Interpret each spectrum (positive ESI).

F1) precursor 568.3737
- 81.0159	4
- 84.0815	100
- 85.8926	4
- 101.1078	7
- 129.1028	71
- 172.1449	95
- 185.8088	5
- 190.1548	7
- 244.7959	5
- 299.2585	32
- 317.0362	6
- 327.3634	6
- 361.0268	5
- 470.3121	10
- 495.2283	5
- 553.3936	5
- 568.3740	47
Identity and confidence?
Ranked ion formulas (unconfirmed): C31H51N3NaO5+ (score 0.16, explains 67%). Fragments with one fitting formula: 172.1449 C8H18N3O+, 129.1028 C6H13N2O+, 101.1078 C5H13N2+, 84.0815 C5H10N+. Eluted at 924 s.

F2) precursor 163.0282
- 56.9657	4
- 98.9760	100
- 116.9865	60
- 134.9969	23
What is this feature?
Likely inorganic or metal-containing ion. Eluted at 925 s.

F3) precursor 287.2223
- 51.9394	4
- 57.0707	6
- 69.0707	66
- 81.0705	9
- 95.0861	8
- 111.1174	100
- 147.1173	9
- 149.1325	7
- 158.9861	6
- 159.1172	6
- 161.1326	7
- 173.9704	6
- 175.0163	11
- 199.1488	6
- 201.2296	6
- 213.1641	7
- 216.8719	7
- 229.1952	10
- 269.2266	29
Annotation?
[M+H]+ of C16H30O4; a weak lead is 2,2,4-Trimethyl-1,3-pentadienol diisobutyrate, CC(C)C(=O)OCC(C)(C)C(OC(=O)C(C)C)C(C)C or something close to it. Likely class: Carboxylic acids and derivatives. A better scan would help confirm this. Eluted at 927 s.
Structure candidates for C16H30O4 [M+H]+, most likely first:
2,2,4-Trimethyl-1,3-pentadienol diisobutyrate, CC(C)C(=O)OCC(C)(C)C(OC(=O)C(C)C)C(C)C, p=0.42
CCCC(=O)OC(C(C)C)C(C)(C)COC(=O)C(C)C, p=0.04
[2,2,4-trimethyl-3-(2-methylpropanoyloxy)pentyl] butanoate, CCCC(=O)OCC(C)(C)C(OC(=O)C(C)C)C(C)C, p=0.03
other, p=0.51

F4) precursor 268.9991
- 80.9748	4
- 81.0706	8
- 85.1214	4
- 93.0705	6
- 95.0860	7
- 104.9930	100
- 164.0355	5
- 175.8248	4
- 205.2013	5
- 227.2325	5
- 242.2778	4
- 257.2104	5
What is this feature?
Likely salt cluster ion: C6H9O6Na4+. Eluted at 927 s.

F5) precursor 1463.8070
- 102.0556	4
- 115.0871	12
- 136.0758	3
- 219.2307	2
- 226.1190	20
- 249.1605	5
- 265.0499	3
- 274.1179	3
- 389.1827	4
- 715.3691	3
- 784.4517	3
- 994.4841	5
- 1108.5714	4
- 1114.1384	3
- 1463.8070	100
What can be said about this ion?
Peaks explained: 249.1605 C14H21N2O2+, 226.1190 C10H16N3O3+, 115.0871 C5H11N2O+. [M+H]+ of C72H110N12O20; a weak lead is CCCCCCCCCCCC(C)CC(O)C(=O)NC(CCC(=O)O)C(=O)NC(CCCN)C(=O)NC1Cc2ccc(cc2)OC(=O)C(C(C)CC)NC(=O)C(Cc2ccc(O)cc2)NC(=O)C(CCC(N)=O)NC(=O)C2CCCN2C(=O)C(C)NC(=O)C(CCC(=O)O)NC(=O)C(C(C)O)NC1=O or something close to it. Likely class: Peptidomimetics. Eluted at 929 s.
Structure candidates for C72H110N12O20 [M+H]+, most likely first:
Plipistatin, CCCCCCCCCCCCCC(O)CC(=O)NC(CCC(=O)O)C(=O)NC(CCCN)C(=O)NC1Cc2ccc(cc2)OC(=O)C(C(C)CC)NC(=O)C(Cc2ccc(O)cc2)NC(=O)C(CCC(N)=O)NC(=O)C2CCCN2C(=O)C(C)NC(=O)C(CCC(=O)O)NC(=O)C(C(C)O)NC1=O, p=0.16
CCCCCCCCCCCC(C)CC(O)C(=O)NC(CCC(=O)O)C(=O)NC(CCCN)C(=O)NC1Cc2ccc(cc2)OC(=O)C(C(C)CC)NC(=O)C(Cc2ccc(O)cc2)NC(=O)C(CCC(N)=O)NC(=O)C2CCCN2C(=O)C(C)NC(=O)C(CCC(=O)O)NC(=O)C(C(C)O)NC1=O, p=0.09
CCCCCCCCCCCC(O)CC(=O)NC(CCC(=O)O)C(=O)NC(CCCN)C(=O)NC1Cc2ccc(cc2)OC(=O)C(C(C)CC)NC(=O)C(Cc2ccc(O)cc2)NC(=O)C(CCC(N)=O)NC(=O)C2CCCN2C(=O)C(C(C)C)NC(=O)C(CCC(=O)O)NC(=O)C(C(C)O)NC1=O (in silico), p=0.06
SNA-60-367-2, CCC(C)C1N=C(O)C(Cc2ccc(O)cc2)N=C(O)C(CCC(N)=O)N=C(O)C2CCCN2C(=O)C(C)N=C(O)C(CCC(=O)O)N=C(O)C(C(C)O)N=C(O)C(NC(=O)C(CCCN)NC(=O)C(CCC(=O)O)NC(=O)CC(O)CCCCCCCCCCC(C)C)Cc2ccc(cc2)OC1=O, p=0.04
other, p=0.65

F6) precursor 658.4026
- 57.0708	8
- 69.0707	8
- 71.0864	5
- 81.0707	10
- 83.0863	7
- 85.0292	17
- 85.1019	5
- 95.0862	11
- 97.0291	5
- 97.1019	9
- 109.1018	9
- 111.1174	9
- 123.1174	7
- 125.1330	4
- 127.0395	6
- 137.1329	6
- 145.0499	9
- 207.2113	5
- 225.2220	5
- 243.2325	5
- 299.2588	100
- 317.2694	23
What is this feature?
Fragment formulas: 317.2694 C18H37O4+, 299.2588 C18H35O3+, 111.1174 C8H15+, 95.0862 C7H11+, 85.0292 C4H5O2+, 81.0707 C6H9+. Tentative composition C30H60NO14+. Eluted at 934 s.

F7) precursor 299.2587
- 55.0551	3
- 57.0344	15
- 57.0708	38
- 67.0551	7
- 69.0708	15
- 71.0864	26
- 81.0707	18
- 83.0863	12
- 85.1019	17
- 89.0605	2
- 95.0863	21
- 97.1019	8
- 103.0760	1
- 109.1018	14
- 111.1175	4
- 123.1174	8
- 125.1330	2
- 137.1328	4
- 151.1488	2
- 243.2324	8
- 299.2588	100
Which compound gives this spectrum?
Probably MG 15:0, C18H36O4, as [M+H-H2O]+. Eluted at 934 s.

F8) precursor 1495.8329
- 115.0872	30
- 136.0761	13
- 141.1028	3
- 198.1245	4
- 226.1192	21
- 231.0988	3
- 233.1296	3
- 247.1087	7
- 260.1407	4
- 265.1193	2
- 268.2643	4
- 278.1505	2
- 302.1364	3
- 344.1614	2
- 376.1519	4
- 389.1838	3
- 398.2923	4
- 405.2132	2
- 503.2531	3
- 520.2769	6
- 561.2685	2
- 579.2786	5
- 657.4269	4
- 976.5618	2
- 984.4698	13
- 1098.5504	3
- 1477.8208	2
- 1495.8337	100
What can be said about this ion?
Fragments with one fitting formula: 141.1028 C7H13N2O+, 136.0761 C8H10NO+, 115.0872 C5H11N2O+. Eluted at 934 s.

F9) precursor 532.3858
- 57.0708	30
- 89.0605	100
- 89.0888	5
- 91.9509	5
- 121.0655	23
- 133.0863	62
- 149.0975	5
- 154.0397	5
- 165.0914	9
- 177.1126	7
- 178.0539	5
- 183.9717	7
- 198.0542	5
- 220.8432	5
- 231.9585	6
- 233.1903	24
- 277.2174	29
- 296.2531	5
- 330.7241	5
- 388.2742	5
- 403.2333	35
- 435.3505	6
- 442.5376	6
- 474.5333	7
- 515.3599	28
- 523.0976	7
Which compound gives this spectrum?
[M+NH4]+ of C28H50O8, probably CC(C)(C)CC(C)(C)c1ccc(OCCOCCOCCOCCOCCOCCOCCO)cc1. Eluted at 936 s.
Structure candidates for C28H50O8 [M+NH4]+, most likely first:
CC(C)(C)CC(C)(C)c1ccc(OCCOCCOCCOCCOCCOCCOCCO)cc1, p=0.76
other, p=0.24

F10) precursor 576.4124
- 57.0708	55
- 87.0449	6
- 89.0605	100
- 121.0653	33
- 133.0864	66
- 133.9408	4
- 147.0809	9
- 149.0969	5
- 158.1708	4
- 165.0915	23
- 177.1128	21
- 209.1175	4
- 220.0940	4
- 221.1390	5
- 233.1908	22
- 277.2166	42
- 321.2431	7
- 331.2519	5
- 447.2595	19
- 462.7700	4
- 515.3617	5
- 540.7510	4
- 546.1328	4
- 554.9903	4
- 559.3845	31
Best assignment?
[M+NH4]+ of C30H54O9; best candidate, uncertain: Anapoe-X-114, CC(C)(C)CC(C)(C)c1ccc(OCCOCCOCCOCCOCCOCCOCCOCCO)cc1. Eluted at 937 s.
Structure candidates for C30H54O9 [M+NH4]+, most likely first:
Anapoe-X-114, CC(C)(C)CC(C)(C)c1ccc(OCCOCCOCCOCCOCCOCCOCCOCCO)cc1, p=0.53
CCCCCCCCc1ccc(OCCOCCOCCOCCOCCOCCOCCOCCO)cc1, p=0.11
other, p=0.36

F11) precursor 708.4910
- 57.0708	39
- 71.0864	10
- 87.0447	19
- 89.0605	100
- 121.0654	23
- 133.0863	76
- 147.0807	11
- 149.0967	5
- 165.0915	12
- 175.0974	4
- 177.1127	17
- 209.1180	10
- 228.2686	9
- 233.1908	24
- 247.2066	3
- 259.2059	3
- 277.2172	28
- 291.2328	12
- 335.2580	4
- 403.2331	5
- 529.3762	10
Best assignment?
Main product ions: 277.2172 C18H29O2+, 133.0863 C6H13O3+, 89.0605 C4H9O2+, 57.0708 C4H9+. [M+NH4]+ of C36H66O12, probably Octoxynol-11, CC(C)(C)CC(C)(C)c1ccc(OCCOCCOCCOCCOCCOCCOCCOCCOCCOCCOCCO)cc1. Likely class: Benzene and substituted derivatives. Eluted at 938 s.
Structure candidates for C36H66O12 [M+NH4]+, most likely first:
Octoxynol-11, CC(C)(C)CC(C)(C)c1ccc(OCCOCCOCCOCCOCCOCCOCCOCCOCCOCCOCCO)cc1, p=0.73
CCCCCCCCc1ccc(OCCOCCOCCOCCOCCOCCOCCOCCOCCOCCOCCO)cc1, p=0.03
other, p=0.24

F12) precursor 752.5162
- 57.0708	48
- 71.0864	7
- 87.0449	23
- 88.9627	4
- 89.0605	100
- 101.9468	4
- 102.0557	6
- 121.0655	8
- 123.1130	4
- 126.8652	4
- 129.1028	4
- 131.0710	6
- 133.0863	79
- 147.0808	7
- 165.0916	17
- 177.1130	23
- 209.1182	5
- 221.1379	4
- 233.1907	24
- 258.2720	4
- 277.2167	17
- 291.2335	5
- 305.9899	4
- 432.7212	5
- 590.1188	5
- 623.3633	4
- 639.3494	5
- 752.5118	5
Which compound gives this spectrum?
Fragment formulas: 233.1907 C16H25O+, 177.1130 C8H17O4+, 133.0863 C6H13O3+, 89.0605 C4H9O2+, 87.0449 C4H7O2+, 57.0708 C4H9+. [M+NH4]+ of C38H70O13, probably CC(C)(C)CC(C)(C)c1ccc(OCCOCCOCCOCCOCCOCCOCCOCCOCCOCCOCCOCCO)cc1. Likely class: Benzene and substituted derivatives. Eluted at 938 s.
Structure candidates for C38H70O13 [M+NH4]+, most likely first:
CC(C)(C)CC(C)(C)c1ccc(OCCOCCOCCOCCOCCOCCOCCOCCOCCOCCOCCOCCO)cc1, p=0.73
CCCCCCCCc1ccc(OCCOCCOCCOCCOCCOCCOCCOCCOCCOCCOCCOCCO)cc1, p=0.04
other, p=0.23

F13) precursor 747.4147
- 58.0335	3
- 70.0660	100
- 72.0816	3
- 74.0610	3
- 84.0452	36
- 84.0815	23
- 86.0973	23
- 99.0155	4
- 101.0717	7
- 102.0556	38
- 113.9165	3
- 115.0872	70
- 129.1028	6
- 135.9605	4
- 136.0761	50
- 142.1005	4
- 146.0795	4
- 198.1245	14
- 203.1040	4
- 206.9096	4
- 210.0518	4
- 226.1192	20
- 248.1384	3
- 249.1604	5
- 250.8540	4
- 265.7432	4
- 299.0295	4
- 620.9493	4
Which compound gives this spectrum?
Fragments with one fitting formula: 136.0761 C8H10NO+, 129.1028 C6H13N2O+, 115.0872 C5H11N2O+, 102.0556 C4H8NO2+, 101.0717 C4H9N2O+, 86.0973 C5H12N+, 84.0815 C5H10N+, 84.0452 C4H6NO+. Eluted at 940 s.

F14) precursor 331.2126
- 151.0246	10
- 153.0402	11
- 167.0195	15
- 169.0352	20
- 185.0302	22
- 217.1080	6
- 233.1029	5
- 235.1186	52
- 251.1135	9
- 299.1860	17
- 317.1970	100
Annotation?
Ranked ion formulas (unconfirmed): C17H31O6+ (score 0.57, explains 67%). Top candidate: [M+H]+ of C17H30O6. If C17H31O6+: main product ions: 317.1970 C16H29O6+, 299.1860 C16H27O5+, 235.1186 C10H19O6+, 217.1080 C10H17O5+, 153.0402 C4H9O6+, 151.0246 C4H7O6+. Losses from the precursor: CH4O to 299.1860. Eluted at 942 s.

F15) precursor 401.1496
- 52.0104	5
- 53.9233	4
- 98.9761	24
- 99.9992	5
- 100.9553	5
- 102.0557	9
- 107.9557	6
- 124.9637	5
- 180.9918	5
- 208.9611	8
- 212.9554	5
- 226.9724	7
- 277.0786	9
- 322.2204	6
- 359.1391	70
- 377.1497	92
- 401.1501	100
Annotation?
Likely metal adduct ion. Eluted at 944 s.

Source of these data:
Source: Bacillus amyloliquefaciens
MS platform: Q Exactive
Preparation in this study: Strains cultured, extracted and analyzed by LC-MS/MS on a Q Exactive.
Sample: strain: GZYCT-4
Project: Tiny Earth JGI strains Batch 1
Tags: Tiny Earth, JGI, Antibiotic Discovery
Repository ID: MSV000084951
